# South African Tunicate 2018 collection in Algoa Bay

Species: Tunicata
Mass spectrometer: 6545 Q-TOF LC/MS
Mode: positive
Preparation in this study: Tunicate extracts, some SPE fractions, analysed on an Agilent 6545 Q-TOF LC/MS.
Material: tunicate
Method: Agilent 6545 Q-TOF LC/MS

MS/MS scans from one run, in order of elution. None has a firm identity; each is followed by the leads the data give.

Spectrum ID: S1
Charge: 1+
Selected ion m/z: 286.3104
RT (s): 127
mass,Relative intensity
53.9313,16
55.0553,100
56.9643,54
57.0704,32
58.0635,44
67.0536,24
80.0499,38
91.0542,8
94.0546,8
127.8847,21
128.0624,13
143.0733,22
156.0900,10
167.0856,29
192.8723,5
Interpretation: The ion is C18H40NO+. A better scan would help confirm this.

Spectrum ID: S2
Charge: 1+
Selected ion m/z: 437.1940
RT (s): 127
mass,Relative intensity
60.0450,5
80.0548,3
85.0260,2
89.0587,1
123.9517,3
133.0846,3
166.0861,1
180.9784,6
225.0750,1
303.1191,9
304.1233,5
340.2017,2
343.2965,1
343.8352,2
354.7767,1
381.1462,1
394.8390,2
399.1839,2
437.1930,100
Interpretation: The ion is C24H30NaO6+. A better scan would help confirm this.

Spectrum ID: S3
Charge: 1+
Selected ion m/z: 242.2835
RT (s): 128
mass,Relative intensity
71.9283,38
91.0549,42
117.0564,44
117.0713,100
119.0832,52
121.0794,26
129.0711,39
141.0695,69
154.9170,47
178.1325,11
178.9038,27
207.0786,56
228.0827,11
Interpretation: Best ion formula, uncertain: C16H36N+. A better scan would help confirm this. Some main peaks are unassigned, so the spectrum may be mixed.

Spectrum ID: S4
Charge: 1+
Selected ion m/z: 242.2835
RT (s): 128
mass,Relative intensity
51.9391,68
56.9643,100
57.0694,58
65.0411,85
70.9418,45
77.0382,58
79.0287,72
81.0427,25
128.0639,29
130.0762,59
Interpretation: Best ion formula, uncertain: C16H36N+. Some main peaks are unassigned, so the spectrum may be mixed.

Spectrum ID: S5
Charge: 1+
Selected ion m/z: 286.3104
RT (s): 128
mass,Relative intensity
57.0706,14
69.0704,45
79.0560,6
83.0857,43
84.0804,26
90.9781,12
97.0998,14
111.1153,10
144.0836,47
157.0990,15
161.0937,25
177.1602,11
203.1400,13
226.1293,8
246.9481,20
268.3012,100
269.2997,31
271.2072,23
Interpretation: [M+H]+ of C18H39NO; a weak lead is 1-aminooctadecan-2-ol, CCCCCCCCCCCCCCCCC(O)CN or something close to it.
Peaks: 268.3012: C18H38N+ loss of H2O | 84.0804: C5H10N+ | 83.0857: C6H11+ | 69.0704: C5H9+ | 57.0706: C4H9+

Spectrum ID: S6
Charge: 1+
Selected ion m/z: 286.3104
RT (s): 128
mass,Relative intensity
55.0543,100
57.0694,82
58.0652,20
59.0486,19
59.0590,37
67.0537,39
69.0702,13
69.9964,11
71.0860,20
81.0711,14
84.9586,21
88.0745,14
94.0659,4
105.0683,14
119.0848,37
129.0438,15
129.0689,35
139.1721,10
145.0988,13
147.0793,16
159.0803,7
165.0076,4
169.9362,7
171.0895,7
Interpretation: C18H40NO+; most likely C18H39NO as [M+H]+. No structure assigned.
Peaks: 71.0860: C5H11+ | 69.0702: C5H9+ | 67.0537: C5H7+ | 59.0486: C3H7O+ | 58.0652: C3H8N+ | 57.0694: C4H9+ | 55.0543: C4H7+

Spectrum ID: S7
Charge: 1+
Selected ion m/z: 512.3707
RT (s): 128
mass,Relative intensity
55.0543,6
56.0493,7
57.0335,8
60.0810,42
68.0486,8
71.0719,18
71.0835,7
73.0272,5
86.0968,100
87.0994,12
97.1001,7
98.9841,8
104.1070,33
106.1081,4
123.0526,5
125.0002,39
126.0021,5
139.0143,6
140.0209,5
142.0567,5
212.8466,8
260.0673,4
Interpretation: The ion is C25H55NO7P+. A better scan would help confirm this.
Peaks: 125.0002: C2H6O4P+ | 104.1070: C5H14NO+ | 98.9841: H4O4P+ | 86.0968: C5H12N+ | 68.0486: C4H6N+ | 60.0810: C3H10N+ | 57.0335: C3H5O+ | 56.0493: C3H6N+ | 55.0543: C4H7+

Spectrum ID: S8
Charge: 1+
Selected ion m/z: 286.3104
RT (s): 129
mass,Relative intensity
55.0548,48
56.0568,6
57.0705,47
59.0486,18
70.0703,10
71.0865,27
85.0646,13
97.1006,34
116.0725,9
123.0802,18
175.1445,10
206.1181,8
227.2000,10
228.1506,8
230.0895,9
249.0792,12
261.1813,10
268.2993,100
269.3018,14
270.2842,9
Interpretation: C18H40NO+; most likely C18H39NO as [M+H]+. No structure assigned.
Peaks: 268.2993: C18H38N+ loss of H2O | 97.1006: C7H13+ | 85.0646: C5H9O+ | 71.0865: C5H11+ | 59.0486: C3H7O+ | 57.0705: C4H9+ | 55.0548: C4H7+
